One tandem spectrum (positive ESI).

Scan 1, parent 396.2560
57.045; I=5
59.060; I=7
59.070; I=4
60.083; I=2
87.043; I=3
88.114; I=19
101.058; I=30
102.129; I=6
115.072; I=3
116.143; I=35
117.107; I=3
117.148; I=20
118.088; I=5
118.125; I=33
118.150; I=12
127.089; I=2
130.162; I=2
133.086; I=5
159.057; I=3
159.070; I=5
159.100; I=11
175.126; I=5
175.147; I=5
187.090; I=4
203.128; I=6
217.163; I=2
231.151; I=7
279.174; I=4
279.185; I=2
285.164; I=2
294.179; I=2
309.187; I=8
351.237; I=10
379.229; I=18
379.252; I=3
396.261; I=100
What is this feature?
Precursor loses CH3NO to 351.237. Small ions: 116.143 C7H18N+, 102.129 C6H16N+, 87.043 C4H7O2+, 59.060 C2H7N2+, 57.045 C2H5N2+. tR 649 s.

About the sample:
Species: Mus musculus
Method: QTOF positive mode
Time: 1 year old
Material: retinal tissue
Genotype: ABCA1/ABCG1 double knockout, macrophage specific (LysM Cre)
Sex: female
Study: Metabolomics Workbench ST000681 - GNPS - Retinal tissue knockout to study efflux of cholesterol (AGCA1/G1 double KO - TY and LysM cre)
